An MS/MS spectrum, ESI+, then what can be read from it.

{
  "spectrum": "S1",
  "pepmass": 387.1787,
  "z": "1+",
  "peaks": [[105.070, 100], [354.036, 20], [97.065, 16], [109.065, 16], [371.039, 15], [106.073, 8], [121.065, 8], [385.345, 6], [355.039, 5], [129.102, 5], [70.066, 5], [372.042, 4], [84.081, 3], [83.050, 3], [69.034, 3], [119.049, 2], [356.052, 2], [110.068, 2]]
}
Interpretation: [M+H]+ of C22H26O6; best candidate, uncertain: Cc1ccc(C2OC3COC(c4ccc(C)cc4)OC3C(C(O)CO)O2)cc1. This scan alone may not settle the call. RT 2.9 min. Energy setting: 30.
Peak formulas, by exact mass: m/z 121.065 C8H9O+; m/z 109.065 C7H9O+; m/z 105.070 C8H9+; m/z 97.065 C6H9O+
Ranked candidates for C22H26O6 [M+H]+: Cc1ccc(C2OC3COC(c4ccc(C)cc4)OC3C(C(O)CO)O2)cc1 60%; Cc1ccccc1C1OC2COC(c3ccccc3C)OC2C(C(O)CO)O1 3%; something else 37%

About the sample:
Organism or sample type: Mus musculus gut microbiota
Instrument: Thermo Q Exactive Orbitrap
Method: HILIC positive mode
Material: culture medium of fecal microbiota
Treatment: 13C-cellulose
Time: 24 h
Dose: 4 g/L
This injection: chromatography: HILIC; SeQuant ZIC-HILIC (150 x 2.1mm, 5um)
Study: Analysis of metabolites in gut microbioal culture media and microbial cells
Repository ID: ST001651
